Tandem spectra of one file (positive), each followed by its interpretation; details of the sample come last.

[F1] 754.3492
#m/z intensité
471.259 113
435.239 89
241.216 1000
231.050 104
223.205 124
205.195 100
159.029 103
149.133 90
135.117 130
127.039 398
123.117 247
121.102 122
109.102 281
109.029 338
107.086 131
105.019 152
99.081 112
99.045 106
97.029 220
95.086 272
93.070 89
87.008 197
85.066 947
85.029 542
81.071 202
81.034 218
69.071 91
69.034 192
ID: C33H56NO18+; most likely C33H52O18 as [M+NH4]+. No structure assigned. Energy setting: 27.5.
Assigned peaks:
  69.034 C4H5O+
  69.071 C5H9+
  81.034 C5H5O+
  81.071 C6H9+
  85.029 C4H5O2+
  85.066 C5H9O+
  87.008 C3H3O3+
  93.070 C7H9+
  95.086 C7H11+
  97.029 C5H5O2+
  99.045 C5H7O2+
  99.081 C6H11O+
  105.019 C3H5O4+
  107.086 C8H11+
  109.029 C6H5O2+
  109.102 C8H13+
  121.102 C9H13+
  123.117 C9H15+
  127.039 C6H7O3+
  135.117 C10H15+
  149.133 C11H17+
  159.029 C6H7O5+
  205.195 C15H25+
  223.205 C15H27O+
  231.050 C9H11O7+
  241.216 C15H29O2+
  435.239 C24H35O7+
  471.259 C24H39O9+

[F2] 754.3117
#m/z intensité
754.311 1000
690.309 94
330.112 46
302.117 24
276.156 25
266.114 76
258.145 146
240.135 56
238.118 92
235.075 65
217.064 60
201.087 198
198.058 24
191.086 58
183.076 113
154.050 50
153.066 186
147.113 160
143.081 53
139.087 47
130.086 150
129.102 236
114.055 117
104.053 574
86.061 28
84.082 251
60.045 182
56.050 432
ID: Best ion formula, uncertain: C29H52N7O12S2+. Energy setting: 27.5.
Candidates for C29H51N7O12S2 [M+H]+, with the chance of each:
  CSCCC(N)C(=O)NC(CCSC)C(=O)NC(CO)C(=O)NC(CCC(=O)O)C(=O)NC(CCC(=O)O)C(=O)NC(CCCCN)C(=O)O (in silico) 0.08
  CSCCC(N)C(=O)NC(C(=O)NC(CCSC)C(=O)NC(CC(=O)O)C(=O)NC(CCCCN)C(=O)NC(CCC(=O)O)C(=O)O)C(C)O (in silico) 0.03
  something else 0.89
Assigned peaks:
  56.050 C3H6N+
  60.045 C2H6NO+
  84.082 C5H10N+
  86.061 C4H8NO+
  104.053 C4H10NS+
  114.055 C5H8NO2+
  129.102 C6H13N2O+
  130.086 C6H12NO2+
  139.087 C7H11N2O+
  143.081 C6H11N2O2+
  147.113 C6H15N2O2+
  153.066 C7H9N2O2+
  154.050 C7H8NO3+
  183.076 C8H11N2O3+
  201.087 C8H13N2O4+
  240.135 C11H18N3O3+
  258.145 C11H20N3O4+
  266.114 C12H16N3O4+
  754.311 C29H52N7O12S2+ (precursor)

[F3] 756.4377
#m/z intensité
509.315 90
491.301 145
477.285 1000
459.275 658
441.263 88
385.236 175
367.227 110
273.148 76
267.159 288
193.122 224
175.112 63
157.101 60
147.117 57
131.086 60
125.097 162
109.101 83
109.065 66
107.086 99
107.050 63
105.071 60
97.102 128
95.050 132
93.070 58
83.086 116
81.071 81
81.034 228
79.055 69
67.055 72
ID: Fragments with one fitting formula: 157.101 C12H13+, 147.117 C11H15+, 131.086 C10H11+, 125.097 C8H13O+, 109.101 C8H13+, 109.065 C7H9O+, 107.086 C8H11+, 107.050 C7H7O+, 105.071 C8H9+, 97.102 C7H13+, 95.050 C6H7O+, 93.070 C7H9+, 83.086 C6H11+, 81.034 C5H5O+, 79.055 C6H7+. No formula scored well. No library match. Energy setting: 27.5.

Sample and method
Study organism: Selaginella moellendorffii
Mass spectrometer: Q Exactive
Data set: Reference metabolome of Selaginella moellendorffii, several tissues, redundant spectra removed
